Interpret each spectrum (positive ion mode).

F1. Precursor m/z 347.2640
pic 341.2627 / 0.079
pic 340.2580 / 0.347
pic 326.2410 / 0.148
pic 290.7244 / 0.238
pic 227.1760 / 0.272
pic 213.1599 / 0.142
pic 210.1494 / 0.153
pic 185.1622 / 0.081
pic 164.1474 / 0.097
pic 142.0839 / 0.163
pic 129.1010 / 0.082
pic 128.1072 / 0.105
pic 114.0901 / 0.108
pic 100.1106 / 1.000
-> Small ions: 100.1106 C6H14N+. Retention 9.0 min.

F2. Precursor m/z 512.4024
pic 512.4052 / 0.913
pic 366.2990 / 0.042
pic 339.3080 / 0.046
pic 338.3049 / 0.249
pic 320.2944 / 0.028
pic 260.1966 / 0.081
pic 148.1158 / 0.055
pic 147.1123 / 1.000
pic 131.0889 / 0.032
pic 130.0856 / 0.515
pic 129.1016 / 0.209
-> C28H54N3O5+; most likely C28H53N3O5 as [M+H]+. No structure assigned. Retention 9.1 min.
Annotated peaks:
  m/z 129.1016 C6H13N2O+
  m/z 130.0856 C6H12NO2+
  m/z 147.1123 C6H15N2O2+
  m/z 338.3049 C21H40NO2+
  m/z 366.2990 C22H40NO3+
  m/z 512.4052 C28H54N3O5+ (precursor)

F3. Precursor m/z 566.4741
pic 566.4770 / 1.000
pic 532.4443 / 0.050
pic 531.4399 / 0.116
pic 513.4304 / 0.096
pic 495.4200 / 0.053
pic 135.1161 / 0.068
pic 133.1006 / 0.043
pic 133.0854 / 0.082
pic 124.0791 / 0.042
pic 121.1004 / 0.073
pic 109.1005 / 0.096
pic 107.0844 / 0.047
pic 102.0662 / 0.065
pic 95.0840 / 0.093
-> C34H64NO5+; most likely C34H60O5 as [M+NH4]+. No structure assigned. Retention 9.1 min.
Annotated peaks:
  m/z 95.0840 C7H11+
  m/z 107.0844 C8H11+
  m/z 109.1005 C8H13+
  m/z 121.1004 C9H13+
  m/z 133.1006 C10H13+
  m/z 135.1161 C10H15+
  m/z 495.4200 C34H55O2+ (H9NO3 lost)
  m/z 513.4304 C34H57O3+ (2 H2O + NH3 lost)
  m/z 531.4399 C34H59O4+ (H2O + NH3 lost)
  m/z 566.4770 C34H64NO5+ (precursor)

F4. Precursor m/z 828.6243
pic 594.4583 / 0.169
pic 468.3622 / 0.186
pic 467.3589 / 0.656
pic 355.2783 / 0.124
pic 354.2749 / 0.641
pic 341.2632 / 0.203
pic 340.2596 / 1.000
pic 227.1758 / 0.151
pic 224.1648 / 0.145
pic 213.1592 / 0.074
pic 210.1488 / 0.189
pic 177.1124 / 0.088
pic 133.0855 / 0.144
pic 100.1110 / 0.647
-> Ion formula probably C46H82N7O6+. Retention 9.2 min.
Annotated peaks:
  m/z 100.1110 C6H14N+
  m/z 210.1488 C12H20NO2+
  m/z 213.1592 C11H21N2O2+
  m/z 224.1648 C13H22NO2+

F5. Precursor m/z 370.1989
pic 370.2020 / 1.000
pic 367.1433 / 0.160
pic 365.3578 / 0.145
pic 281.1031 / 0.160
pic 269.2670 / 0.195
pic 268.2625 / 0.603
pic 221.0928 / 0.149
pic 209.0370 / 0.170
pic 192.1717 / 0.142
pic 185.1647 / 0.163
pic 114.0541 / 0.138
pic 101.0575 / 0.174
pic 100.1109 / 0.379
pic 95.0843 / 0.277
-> Composition C17H33NNaO4S+; not identified further. This ion alone may not settle the call. Retention 9.3 min.

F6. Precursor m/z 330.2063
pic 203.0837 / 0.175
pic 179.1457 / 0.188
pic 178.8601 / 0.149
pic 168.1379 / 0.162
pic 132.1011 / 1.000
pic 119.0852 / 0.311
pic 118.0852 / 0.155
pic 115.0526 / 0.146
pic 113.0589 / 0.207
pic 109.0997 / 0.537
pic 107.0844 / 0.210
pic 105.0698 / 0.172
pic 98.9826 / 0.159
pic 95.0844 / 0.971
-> Ion formula probably C17H32NO3S+. This ion alone may not settle the call. Retention 9.3 min.
Annotated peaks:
  m/z 95.0844 C7H11+
  m/z 105.0698 C8H9+
  m/z 107.0844 C8H11+
  m/z 109.0997 C8H13+
  m/z 113.0589 C6H9O2+
  m/z 115.0526 C9H7+
  m/z 118.0852 C5H12NO2+
  m/z 119.0852 C9H11+
  m/z 132.1011 C6H14NO2+
  m/z 168.1379 C10H18NO+

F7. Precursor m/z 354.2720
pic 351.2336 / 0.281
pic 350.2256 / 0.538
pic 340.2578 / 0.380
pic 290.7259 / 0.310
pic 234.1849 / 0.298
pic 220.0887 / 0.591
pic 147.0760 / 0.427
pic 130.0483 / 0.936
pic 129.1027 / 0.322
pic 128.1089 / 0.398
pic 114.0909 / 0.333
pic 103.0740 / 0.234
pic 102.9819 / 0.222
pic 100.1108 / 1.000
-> Small ions: 100.1108 C6H14N+. Retention 9.3 min.

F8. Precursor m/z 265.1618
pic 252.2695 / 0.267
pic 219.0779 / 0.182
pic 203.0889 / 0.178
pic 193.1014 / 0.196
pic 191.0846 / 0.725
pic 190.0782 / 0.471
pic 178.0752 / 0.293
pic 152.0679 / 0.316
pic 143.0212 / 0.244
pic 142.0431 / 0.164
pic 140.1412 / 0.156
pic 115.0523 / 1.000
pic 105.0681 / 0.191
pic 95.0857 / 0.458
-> Small ions: 140.1412 C9H18N+, 95.0857 C7H11+. Retention 9.4 min.

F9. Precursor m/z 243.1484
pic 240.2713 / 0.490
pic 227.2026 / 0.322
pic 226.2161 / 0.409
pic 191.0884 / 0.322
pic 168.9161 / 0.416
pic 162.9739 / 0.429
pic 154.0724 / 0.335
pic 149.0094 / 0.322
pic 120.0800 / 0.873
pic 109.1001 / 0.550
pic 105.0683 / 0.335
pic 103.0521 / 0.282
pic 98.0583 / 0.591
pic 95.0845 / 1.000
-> Formula candidates: C15H19N2O+ (score 0.34, explains 41%). Retention 9.4 min.

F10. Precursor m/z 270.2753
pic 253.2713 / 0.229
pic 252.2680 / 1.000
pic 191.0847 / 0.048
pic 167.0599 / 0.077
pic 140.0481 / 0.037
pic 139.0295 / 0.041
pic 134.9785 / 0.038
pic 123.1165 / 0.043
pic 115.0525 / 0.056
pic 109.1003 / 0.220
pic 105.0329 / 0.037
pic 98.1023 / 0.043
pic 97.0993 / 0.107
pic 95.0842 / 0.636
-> Ion formula probably C17H36NO+. A better scan would help confirm this. Retention 9.4 min.
Annotated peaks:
  m/z 95.0842 C7H11+
  m/z 97.0993 C7H13+
  m/z 109.1003 C8H13+
  m/z 123.1165 C9H15+
  m/z 252.2680 C17H34N+ (H2O lost)

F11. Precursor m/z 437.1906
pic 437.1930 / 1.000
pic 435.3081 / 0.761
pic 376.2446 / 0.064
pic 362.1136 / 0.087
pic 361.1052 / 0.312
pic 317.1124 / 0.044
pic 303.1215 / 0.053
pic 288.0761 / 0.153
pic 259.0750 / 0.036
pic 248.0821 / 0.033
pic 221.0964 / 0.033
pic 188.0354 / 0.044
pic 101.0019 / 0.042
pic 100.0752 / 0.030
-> Composition C24H30NaO6+; not identified further. A better scan would help confirm this. Retention 9.4 min.

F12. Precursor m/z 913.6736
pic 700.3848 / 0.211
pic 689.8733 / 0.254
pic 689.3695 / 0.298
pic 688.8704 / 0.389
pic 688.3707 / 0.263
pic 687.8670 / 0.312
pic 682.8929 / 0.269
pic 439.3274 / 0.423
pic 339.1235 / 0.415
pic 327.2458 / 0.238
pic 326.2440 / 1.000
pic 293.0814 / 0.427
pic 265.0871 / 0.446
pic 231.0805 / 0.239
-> Ion formula probably C50H89N8O7+. A better scan would help confirm this. Retention 9.4 min.
Structure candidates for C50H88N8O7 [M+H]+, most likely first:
  CC(C)C(NC(=O)C(C(C)C)N(C)C)C(=O)N(C)C(C(=O)N(C)C(C(=O)N(C)C(C(=O)N(C)C(C(=O)N(C)C(C(=O)NCCc1ccccc1)C(C)C)C(C)C)C(C)C)C(C)C)C(C)C (in silico): 8%
  CNC(CC(C)C)C(=O)N(C)C(C(=O)NC(C(=O)N(C)C(C(=O)N(C)C(C(=O)N(C)C(C(=O)N(C)C(C(=O)NCCc1ccccc1)C(C)C)C(C)C)C(C)C)C(C)C)C(C)C)C(C)C: 4%
  not listed: 88%

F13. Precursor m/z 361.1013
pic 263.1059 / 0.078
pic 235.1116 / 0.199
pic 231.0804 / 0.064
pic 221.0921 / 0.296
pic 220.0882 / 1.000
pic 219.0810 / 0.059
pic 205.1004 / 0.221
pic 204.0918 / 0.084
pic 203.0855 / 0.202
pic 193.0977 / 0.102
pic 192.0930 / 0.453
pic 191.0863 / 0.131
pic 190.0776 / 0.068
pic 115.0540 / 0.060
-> C20H18NaO5+; most likely C20H18O5 as [M+Na]+. No structure assigned. This ion alone may not settle the call. Retention 9.5 min.
Annotated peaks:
  m/z 115.0540 C9H7+
  m/z 191.0863 C15H11+
  m/z 205.1004 C16H13+
  m/z 219.0810 C16H11O+
  m/z 231.0804 C17H11O+
  m/z 235.1116 C17H15O+
  m/z 263.1059 C18H15O2+ (C2H3NaO3 lost)

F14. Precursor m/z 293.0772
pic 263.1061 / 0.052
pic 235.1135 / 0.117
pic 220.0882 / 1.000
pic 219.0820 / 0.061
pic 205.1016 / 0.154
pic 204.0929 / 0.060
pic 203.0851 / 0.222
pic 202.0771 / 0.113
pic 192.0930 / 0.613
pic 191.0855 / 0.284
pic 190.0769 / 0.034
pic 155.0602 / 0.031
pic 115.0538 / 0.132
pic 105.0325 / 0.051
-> Ion formula probably C18H13O4+. A better scan would help confirm this. Retention 9.5 min.
Annotated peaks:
  m/z 105.0325 C7H5O+
  m/z 115.0538 C9H7+
  m/z 191.0855 C15H11+
  m/z 203.0851 C16H11+ (C2H2O4 lost)
  m/z 205.1016 C16H13+ (C2O4 lost)
Structure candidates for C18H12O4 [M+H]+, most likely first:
  O=C1OC(=O)C2C1C1OC2(c2ccccc2)c2ccccc21: 10%
  Ralfuranone I, O=C(O)C1=C(c2ccccc2)C(=Cc2ccccc2)C(=O)O1: 9%
  not listed: 81%

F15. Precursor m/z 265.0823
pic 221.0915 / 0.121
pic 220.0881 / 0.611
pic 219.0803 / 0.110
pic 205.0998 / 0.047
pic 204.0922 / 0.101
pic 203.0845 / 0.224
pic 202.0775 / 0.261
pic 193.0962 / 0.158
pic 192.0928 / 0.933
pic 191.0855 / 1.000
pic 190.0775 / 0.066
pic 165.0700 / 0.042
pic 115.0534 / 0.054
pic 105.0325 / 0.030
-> C17H13O3+; most likely C17H12O3 as [M+H]+. No structure assigned. Retention 9.5 min.
Annotated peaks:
  m/z 115.0534 C9H7+
  m/z 165.0700 C13H9+
  m/z 191.0855 C15H11+ (C2H2O3 lost)
  m/z 203.0845 C16H11+ (CH2O3 lost)
  m/z 219.0803 C16H11O+ (CH2O2 lost)
Structure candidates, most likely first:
  Ralfuranone J, O=C1OC(O)C(c2ccccc2)=C1C(O)c1ccccc1 as [M+H-H2O]+: 5%
  O=C1OC(=O)C(c2ccccc2)=C1Cc1ccccc1 as [M+H]+: 4%
  4,5-diphenylfuran-3-carboxylic acid, O=C(O)c1coc(-c2ccccc2)c1-c1ccccc1 as [M+H]+: 3%
  not listed: 88%

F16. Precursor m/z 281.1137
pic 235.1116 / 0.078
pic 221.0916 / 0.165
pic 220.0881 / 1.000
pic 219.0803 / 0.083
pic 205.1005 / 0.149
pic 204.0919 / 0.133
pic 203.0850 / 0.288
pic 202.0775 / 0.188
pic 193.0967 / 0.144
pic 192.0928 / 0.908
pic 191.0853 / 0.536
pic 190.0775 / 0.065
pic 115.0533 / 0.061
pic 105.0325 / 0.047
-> [M+H]+ of C18H16O3, probably xenofuranone, COC1=C(c2ccccc2)C(Cc2ccccc2)OC1=O. A better scan would help confirm this. Retention 9.6 min.
Annotated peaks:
  m/z 105.0325 C7H5O+
  m/z 115.0533 C9H7+
  m/z 191.0853 C15H11+ (C3H6O3 lost)
  m/z 203.0850 C16H11+ (C2H6O3 lost)
  m/z 205.1005 C16H13+ (C2H4O3 lost)
  m/z 219.0803 C16H11O+ (C2H6O2 lost)
  m/z 235.1116 C17H15O+ (CH2O2 lost)
Structure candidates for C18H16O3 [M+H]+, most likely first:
  xenofuranone, COC1=C(c2ccccc2)C(Cc2ccccc2)OC1=O: 74%
  2-methoxy-5,5-diphenylpenta-2,4-dienoic acid, COC(=CC=C(c1ccccc1)c1ccccc1)C(=O)O: 3%
  not listed: 23%

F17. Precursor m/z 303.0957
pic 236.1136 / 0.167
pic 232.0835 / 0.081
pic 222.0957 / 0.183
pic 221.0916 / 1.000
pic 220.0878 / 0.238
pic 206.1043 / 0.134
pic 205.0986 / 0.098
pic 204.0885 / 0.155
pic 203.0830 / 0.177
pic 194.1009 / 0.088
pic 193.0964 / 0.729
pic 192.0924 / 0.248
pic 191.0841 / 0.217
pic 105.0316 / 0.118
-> Ion formula probably C18H16NaO3+. This ion alone may not settle the call. Retention 9.6 min.
Annotated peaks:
  m/z 221.0916 C14H14NaO+ (C4H2O2 lost)

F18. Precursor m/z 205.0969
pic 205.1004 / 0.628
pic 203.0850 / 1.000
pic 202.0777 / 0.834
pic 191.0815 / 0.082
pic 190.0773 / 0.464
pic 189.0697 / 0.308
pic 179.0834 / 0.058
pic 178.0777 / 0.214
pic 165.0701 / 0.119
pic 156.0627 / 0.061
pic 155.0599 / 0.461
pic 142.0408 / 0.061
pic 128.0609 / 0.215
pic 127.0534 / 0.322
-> Ion formula probably C16H13+. Retention 9.6 min.

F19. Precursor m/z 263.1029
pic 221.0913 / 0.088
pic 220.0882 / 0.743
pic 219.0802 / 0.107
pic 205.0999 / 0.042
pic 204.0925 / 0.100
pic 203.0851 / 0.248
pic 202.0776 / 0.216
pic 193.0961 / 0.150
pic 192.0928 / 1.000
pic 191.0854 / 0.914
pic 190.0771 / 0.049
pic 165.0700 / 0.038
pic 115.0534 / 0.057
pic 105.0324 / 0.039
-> Formula candidates: C18H15O2+ (score 0.30, explains 86%); C16H16NaO2+ (score 0.08, explains 94%). Retention 9.6 min.

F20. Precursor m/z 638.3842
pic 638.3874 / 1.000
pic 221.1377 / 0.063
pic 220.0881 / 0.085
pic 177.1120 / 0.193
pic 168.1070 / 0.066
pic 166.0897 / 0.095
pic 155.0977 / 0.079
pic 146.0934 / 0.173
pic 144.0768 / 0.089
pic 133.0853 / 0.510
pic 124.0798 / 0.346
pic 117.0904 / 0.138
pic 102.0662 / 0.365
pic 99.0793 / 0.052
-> Ion formula probably C33H53N5NaO6+. This ion alone may not settle the call. Retention 9.7 min.
Annotated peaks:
  m/z 99.0793 C6H11O+
  m/z 102.0662 C3H8N3O+
  m/z 117.0904 C6H13O2+
  m/z 638.3874 C33H53N5NaO6+ (precursor)

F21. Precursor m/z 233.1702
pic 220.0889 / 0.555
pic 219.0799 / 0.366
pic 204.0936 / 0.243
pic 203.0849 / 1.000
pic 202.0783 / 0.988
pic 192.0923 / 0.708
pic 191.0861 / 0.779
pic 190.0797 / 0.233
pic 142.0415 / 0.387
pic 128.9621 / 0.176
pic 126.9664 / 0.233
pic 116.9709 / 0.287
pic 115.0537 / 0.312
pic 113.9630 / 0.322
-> Not annotated. Retention 9.7 min.

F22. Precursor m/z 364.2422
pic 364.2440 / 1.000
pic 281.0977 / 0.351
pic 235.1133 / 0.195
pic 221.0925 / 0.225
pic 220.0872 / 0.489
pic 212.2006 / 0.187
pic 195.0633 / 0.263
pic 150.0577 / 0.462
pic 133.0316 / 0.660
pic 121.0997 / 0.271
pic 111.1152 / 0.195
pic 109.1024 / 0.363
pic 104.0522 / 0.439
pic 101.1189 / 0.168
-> Ion formula probably C19H35NNaO4+. This ion alone may not settle the call. Much of the strong signal is not assigned to this ion. Retention 9.7 min.

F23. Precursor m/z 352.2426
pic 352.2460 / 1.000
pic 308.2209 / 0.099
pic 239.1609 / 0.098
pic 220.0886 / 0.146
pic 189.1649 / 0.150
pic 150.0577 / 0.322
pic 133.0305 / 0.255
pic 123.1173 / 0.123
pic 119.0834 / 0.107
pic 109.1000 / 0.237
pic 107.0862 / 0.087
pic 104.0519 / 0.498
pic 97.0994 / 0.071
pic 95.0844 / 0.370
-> C18H35NNaO4+; most likely C18H35NO4 as [M+Na]+. No structure assigned. Likely class: Carboxylic acids and derivatives. This ion alone may not settle the call. Retention 9.8 min.
Annotated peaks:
  m/z 97.0994 C7H13+
  m/z 107.0862 C8H11+
  m/z 123.1173 C9H15+
  m/z 189.1649 C14H21+
  m/z 352.2460 C18H35NNaO4+ (precursor)

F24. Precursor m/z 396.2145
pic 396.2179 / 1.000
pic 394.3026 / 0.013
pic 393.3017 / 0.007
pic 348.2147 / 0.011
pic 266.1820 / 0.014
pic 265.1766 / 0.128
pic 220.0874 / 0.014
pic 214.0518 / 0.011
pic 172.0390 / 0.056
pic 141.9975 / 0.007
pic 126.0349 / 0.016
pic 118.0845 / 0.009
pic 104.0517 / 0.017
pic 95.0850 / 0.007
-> Small ions: 118.0845 C5H12NO2+. Formula candidates: C16H34N3O6S+ (score 0.11, explains 84%). Retention 9.8 min.

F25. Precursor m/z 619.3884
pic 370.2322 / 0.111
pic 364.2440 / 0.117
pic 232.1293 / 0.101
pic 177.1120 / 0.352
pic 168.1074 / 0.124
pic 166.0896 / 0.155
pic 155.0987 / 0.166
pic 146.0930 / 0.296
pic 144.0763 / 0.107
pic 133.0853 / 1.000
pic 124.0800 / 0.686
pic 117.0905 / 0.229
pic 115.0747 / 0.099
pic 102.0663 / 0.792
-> Ion formula probably C28H59O14+. Retention 9.9 min.
Annotated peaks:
  m/z 115.0747 C6H11O2+
  m/z 117.0905 C6H13O2+
  m/z 133.0853 C6H13O3+
  m/z 177.1120 C8H17O4+

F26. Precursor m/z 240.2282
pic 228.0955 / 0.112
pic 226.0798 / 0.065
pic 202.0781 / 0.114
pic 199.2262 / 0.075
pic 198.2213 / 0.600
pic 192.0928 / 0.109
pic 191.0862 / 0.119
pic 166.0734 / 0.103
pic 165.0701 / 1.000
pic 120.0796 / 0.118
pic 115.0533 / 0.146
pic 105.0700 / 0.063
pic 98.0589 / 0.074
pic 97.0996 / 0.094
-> Ion formula probably C15H30NO+. A better scan would help confirm this. Much of the strong signal is not assigned to this ion. Retention 9.9 min.

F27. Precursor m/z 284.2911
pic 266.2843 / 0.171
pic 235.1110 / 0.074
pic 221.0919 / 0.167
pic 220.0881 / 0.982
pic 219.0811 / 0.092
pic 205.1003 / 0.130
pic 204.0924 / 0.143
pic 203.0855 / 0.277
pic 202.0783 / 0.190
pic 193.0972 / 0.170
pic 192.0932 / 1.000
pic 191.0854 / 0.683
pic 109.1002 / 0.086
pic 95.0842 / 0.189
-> Ion formula probably C18H38NO+. A better scan would help confirm this. Much of the strong signal is not assigned to this ion. Retention 9.9 min.

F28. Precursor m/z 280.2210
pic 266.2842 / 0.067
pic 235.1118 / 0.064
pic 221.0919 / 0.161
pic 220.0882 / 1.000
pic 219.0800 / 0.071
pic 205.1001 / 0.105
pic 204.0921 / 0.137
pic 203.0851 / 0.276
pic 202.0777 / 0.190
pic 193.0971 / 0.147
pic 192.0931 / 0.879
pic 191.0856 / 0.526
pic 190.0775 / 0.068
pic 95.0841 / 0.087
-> Ion formula probably C15H31NNaO2+. This ion alone may not settle the call. Much of the strong signal is not assigned to this ion. Retention 9.9 min.

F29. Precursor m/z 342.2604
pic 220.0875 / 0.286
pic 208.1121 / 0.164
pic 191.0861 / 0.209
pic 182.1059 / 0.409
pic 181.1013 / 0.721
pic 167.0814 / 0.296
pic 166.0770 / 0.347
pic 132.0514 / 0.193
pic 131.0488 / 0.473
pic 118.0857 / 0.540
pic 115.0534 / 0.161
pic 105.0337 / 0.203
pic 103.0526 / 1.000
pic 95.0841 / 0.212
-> Ion formula probably C19H36NO4+. A better scan would help confirm this. Retention 9.9 min.
Annotated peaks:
  m/z 95.0841 C7H11+
  m/z 103.0526 C8H7+
  m/z 105.0337 C7H5O+
  m/z 115.0534 C9H7+
  m/z 118.0857 C5H12NO2+
  m/z 131.0488 C9H7O+
  m/z 181.1013 C14H13+

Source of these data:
Sample origin: Photorhabdus or Xenorhabdus
MS platform: impact
Preparation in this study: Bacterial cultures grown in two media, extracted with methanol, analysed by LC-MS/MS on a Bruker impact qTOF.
Method: Bruker impact qTOF LC-MS/MS
Material: bacterial culture extract
Extract: methanol
Data set: PhotoXeno Thai screen
